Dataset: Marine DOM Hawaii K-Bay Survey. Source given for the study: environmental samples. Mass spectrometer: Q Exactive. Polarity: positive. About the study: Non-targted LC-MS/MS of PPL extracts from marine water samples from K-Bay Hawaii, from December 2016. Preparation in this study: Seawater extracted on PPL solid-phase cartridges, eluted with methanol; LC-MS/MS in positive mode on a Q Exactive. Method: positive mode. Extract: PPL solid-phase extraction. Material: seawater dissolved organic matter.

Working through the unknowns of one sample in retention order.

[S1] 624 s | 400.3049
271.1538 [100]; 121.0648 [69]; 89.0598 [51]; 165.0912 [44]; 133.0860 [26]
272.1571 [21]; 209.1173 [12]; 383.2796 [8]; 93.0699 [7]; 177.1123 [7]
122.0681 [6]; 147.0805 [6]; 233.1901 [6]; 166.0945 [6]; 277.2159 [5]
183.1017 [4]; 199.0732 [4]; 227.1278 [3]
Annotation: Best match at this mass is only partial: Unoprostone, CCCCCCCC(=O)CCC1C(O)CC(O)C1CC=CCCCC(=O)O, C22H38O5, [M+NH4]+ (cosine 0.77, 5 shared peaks). Fragments with one fitting formula: 93.0699 C7H9+, 89.0598 C4H9O2+. Commonly read as 89.0598 (polyethylene glycol unit), though other structures fit.

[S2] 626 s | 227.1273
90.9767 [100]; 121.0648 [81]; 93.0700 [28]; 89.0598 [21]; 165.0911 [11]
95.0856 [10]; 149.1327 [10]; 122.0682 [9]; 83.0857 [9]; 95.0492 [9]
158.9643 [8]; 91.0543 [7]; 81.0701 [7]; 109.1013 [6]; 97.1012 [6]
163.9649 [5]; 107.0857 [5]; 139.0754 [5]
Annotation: Fragments with one fitting formula: 149.1327 C11H17+, 109.1013 C8H13+, 95.0856 C7H11+, 93.0700 C7H9+, 91.0543 C7H7+, 89.0598 C4H9O2+, 83.0857 C6H11+, 81.0701 C6H9+. Commonly read as 89.0598 (polyethylene glycol unit), though other structures fit.

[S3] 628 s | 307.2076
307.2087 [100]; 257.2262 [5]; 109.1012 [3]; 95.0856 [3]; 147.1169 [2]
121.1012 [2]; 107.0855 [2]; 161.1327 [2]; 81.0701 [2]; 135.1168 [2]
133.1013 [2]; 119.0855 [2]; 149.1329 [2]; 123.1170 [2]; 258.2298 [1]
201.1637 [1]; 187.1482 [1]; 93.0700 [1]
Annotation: Fragments with one fitting formula: 161.1327 C12H17+, 147.1169 C11H15+, 135.1168 C10H15+, 121.1012 C9H13+, 109.1012 C8H13+, 107.0855 C8H11+, 95.0856 C7H11+, 81.0701 C6H9+.

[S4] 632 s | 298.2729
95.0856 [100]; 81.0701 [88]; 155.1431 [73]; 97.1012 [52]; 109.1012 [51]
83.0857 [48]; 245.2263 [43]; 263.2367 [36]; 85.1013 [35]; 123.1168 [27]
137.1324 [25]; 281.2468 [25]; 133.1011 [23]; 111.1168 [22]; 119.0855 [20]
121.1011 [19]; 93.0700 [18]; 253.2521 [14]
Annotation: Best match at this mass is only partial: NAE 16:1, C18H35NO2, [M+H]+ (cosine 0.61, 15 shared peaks). Fragments with one fitting formula: 137.1324 C10H17+, 123.1168 C9H15+, 109.1012 C8H13+, 97.1012 C7H13+, 95.0856 C7H11+, 85.1013 C6H13+, 83.0857 C6H11+, 81.0701 C6H9+.

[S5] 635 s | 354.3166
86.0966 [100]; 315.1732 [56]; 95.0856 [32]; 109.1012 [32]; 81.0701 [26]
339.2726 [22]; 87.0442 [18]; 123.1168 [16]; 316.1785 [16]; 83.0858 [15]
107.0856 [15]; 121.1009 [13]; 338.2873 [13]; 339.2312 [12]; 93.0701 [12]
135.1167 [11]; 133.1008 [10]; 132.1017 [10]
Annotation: Fragments with one fitting formula: 123.1168 C9H15+, 109.1012 C8H13+, 107.0856 C8H11+, 95.0856 C7H11+, 87.0442 C4H7O2+, 86.0966 C5H12N+, 83.0858 C6H11+, 81.0701 C6H9+. Commonly read as 86.0966 (leucine or isoleucine immonium), though other structures fit.

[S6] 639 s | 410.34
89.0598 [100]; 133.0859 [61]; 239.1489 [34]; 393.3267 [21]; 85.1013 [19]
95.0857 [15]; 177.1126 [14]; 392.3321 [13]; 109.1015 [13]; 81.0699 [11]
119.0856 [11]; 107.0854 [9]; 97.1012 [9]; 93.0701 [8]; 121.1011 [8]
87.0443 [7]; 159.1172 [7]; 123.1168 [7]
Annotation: Fragments with one fitting formula: 119.0856 C9H11+, 109.1015 C8H13+, 107.0854 C8H11+, 97.1012 C7H13+, 95.0857 C7H11+, 89.0598 C4H9O2+, 85.1013 C6H13+, 81.0699 C6H9+. Commonly read as 89.0598 (polyethylene glycol unit), though other structures fit.

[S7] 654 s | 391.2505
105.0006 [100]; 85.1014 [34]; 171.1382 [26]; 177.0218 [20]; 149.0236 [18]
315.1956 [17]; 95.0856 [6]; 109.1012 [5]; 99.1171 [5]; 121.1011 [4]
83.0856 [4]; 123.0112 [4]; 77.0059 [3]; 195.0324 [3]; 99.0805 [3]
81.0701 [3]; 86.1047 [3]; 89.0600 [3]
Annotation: Fragments with one fitting formula: 109.1012 C8H13+, 95.0856 C7H11+, 85.1014 C6H13+.

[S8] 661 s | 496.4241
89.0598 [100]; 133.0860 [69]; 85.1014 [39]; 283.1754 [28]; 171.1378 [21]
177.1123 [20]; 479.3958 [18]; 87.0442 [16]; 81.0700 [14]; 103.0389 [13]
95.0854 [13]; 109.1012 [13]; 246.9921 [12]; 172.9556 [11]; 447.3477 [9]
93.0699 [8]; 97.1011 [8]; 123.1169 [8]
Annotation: Fragments with one fitting formula: 109.1012 C8H13+, 103.0389 C4H7O3+, 95.0854 C7H11+, 93.0699 C7H9+, 89.0598 C4H9O2+, 87.0442 C4H7O2+, 85.1014 C6H13+, 81.0700 C6H9+. Commonly read as 89.0598 (polyethylene glycol unit), though other structures fit.

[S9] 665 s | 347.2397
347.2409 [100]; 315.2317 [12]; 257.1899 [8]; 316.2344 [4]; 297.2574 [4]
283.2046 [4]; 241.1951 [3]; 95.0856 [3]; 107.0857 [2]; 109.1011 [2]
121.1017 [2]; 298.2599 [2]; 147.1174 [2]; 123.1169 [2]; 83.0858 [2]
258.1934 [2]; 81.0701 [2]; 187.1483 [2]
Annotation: Fragments with one fitting formula: 147.1174 C11H15+, 123.1169 C9H15+, 121.1017 C9H13+, 109.1011 C8H13+, 107.0857 C8H11+, 95.0856 C7H11+, 83.0858 C6H11+, 81.0701 C6H9+.

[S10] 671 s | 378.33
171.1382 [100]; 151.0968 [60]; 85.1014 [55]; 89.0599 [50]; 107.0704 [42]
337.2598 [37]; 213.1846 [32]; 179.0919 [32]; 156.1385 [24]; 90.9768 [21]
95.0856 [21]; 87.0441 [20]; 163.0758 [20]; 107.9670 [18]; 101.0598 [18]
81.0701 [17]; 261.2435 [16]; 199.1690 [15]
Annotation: Fragments with one fitting formula: 107.0704 C4H11O3+, 95.0856 C7H11+, 89.0599 C4H9O2+, 87.0441 C4H7O2+, 85.1014 C6H13+, 81.0701 C6H9+. Commonly read as 89.0599 (polyethylene glycol unit), though other structures fit.

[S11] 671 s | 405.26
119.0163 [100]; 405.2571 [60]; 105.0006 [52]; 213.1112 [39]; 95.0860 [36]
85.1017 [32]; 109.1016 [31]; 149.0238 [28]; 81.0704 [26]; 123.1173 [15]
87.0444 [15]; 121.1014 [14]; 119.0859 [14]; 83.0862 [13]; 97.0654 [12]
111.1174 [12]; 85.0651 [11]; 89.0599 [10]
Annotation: Fragments with one fitting formula: 123.1173 C9H15+, 121.1014 C9H13+, 119.0859 C9H11+, 109.1016 C8H13+, 95.0860 C7H11+, 87.0444 C4H7O2+, 85.1017 C6H13+, 81.0704 C6H9+.

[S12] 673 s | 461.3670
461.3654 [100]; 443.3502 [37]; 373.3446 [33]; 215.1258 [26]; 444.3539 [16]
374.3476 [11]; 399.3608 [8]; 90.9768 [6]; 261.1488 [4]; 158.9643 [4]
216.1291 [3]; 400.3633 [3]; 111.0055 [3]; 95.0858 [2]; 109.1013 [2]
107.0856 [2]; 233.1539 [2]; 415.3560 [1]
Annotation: Fragments with one fitting formula: 109.1013 C8H13+, 95.0858 C7H11+.

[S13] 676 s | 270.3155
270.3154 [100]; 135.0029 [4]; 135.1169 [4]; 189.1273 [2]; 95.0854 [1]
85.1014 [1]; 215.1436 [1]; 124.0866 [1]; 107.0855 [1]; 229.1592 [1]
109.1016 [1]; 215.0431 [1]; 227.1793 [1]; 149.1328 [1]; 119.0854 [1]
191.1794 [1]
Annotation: Fragments with one fitting formula: 85.1014 C6H13+.

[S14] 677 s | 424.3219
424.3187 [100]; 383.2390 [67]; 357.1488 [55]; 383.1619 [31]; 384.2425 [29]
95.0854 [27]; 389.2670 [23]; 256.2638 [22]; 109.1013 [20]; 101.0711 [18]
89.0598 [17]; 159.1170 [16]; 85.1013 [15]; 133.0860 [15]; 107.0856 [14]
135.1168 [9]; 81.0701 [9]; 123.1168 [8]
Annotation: Fragments with one fitting formula: 159.1170 C12H15+, 135.1168 C10H15+, 109.1013 C8H13+, 107.0856 C8H11+, 101.0711 C4H9N2O+, 95.0854 C7H11+, 89.0598 C4H9O2+, 85.1013 C6H13+. Commonly read as 89.0598 (polyethylene glycol unit), though other structures fit.

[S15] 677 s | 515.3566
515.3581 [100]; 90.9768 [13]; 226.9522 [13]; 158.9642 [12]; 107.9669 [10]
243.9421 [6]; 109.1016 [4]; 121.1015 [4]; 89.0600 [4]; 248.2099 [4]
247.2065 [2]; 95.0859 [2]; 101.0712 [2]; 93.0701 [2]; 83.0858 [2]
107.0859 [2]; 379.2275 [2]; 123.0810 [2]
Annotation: Fragments with one fitting formula: 121.1015 C9H13+, 109.1016 C8H13+, 107.0859 C8H11+, 101.0712 C4H9N2O+, 95.0859 C7H11+, 93.0701 C7H9+, 89.0600 C4H9O2+, 83.0858 C6H11+. Commonly read as 89.0600 (polyethylene glycol unit), though other structures fit.

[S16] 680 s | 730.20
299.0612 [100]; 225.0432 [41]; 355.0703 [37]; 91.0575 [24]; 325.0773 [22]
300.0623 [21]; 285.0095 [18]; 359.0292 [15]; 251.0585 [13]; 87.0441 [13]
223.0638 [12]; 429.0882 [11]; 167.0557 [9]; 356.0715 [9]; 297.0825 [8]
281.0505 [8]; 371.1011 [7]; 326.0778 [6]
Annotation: Reads as siloxane background ion. (p = 0.95)

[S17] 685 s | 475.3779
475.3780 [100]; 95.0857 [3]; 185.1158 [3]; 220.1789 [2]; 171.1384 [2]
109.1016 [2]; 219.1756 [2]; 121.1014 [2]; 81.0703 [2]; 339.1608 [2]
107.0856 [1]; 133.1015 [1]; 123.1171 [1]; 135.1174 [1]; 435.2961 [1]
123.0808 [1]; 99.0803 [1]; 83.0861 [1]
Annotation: Fragments with one fitting formula: 171.1384 C10H19O2+, 133.1015 C10H13+, 123.1171 C9H15+, 121.1014 C9H13+, 109.1016 C8H13+, 107.0856 C8H11+, 95.0857 C7H11+, 81.0703 C6H9+.

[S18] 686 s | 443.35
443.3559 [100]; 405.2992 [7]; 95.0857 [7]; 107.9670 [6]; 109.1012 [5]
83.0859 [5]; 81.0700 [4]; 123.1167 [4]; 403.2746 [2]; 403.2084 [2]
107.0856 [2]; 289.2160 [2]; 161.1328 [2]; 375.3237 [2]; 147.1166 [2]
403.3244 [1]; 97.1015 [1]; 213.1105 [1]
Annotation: Fragments with one fitting formula: 161.1328 C12H17+, 147.1166 C11H15+, 123.1167 C9H15+, 109.1012 C8H13+, 107.0856 C8H11+, 95.0857 C7H11+, 83.0859 C6H11+, 81.0700 C6H9+.

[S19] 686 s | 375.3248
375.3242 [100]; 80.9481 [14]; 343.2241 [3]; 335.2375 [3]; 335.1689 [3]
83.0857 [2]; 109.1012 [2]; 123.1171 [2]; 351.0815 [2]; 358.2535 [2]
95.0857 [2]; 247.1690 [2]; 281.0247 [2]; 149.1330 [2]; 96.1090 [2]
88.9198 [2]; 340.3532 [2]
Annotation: Fragments with one fitting formula: 149.1330 C11H17+, 123.1171 C9H15+, 109.1012 C8H13+, 95.0857 C7H11+, 83.0857 C6H11+.

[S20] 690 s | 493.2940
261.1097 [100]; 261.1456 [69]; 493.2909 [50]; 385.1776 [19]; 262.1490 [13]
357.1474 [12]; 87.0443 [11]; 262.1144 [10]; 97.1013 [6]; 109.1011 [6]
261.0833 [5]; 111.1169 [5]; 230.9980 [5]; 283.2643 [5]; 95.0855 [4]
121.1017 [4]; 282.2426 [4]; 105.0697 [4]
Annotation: Fragments with one fitting formula: 111.1169 C8H15+, 109.1011 C8H13+, 97.1013 C7H13+, 87.0443 C4H7O2+.

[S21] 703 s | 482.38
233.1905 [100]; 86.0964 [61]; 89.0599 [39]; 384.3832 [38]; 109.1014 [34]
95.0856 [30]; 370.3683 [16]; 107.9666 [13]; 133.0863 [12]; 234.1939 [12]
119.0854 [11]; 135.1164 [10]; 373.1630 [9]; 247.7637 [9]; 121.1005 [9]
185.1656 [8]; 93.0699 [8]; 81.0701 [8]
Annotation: Fragments with one fitting formula: 135.1164 C10H15+, 133.0863 C6H13O3+, 121.1005 C9H13+, 119.0854 C9H11+, 109.1014 C8H13+, 95.0856 C7H11+, 89.0599 C4H9O2+, 86.0964 C5H12N+. Commonly read as 89.0599 (polyethylene glycol unit), 86.0964 (leucine or isoleucine immonium), though other structures fit.

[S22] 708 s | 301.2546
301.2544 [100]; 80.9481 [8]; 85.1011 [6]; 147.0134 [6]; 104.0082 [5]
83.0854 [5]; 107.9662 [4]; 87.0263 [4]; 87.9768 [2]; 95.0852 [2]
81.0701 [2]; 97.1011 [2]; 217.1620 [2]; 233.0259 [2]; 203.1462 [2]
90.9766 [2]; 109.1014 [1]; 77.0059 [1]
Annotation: Fragments with one fitting formula: 109.1014 C8H13+, 97.1011 C7H13+, 95.0852 C7H11+, 85.1011 C6H13+, 83.0854 C6H11+, 81.0701 C6H9+.

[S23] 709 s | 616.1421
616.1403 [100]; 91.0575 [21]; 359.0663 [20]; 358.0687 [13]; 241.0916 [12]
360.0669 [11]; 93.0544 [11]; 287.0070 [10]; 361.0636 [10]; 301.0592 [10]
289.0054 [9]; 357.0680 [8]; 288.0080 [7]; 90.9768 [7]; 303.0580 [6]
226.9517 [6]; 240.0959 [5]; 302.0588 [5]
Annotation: Fragments with one fitting formula: 93.0544 C3H9O3+.

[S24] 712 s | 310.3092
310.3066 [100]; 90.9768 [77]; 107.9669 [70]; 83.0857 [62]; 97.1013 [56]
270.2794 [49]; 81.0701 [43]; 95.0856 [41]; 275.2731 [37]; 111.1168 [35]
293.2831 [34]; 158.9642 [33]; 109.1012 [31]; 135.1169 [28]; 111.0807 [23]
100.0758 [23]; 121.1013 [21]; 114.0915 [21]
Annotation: Fragments with one fitting formula: 111.1168 C8H15+, 111.0807 C7H11O+, 109.1012 C8H13+, 97.1013 C7H13+, 95.0856 C7H11+, 83.0857 C6H11+, 81.0701 C6H9+.

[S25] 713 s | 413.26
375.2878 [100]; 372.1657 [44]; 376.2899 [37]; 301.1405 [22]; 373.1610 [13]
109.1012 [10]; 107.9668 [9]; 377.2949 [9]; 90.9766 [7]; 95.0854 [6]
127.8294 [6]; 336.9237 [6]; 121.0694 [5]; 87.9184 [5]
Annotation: Fragments with one fitting formula: 109.1012 C8H13+, 95.0854 C7H11+.
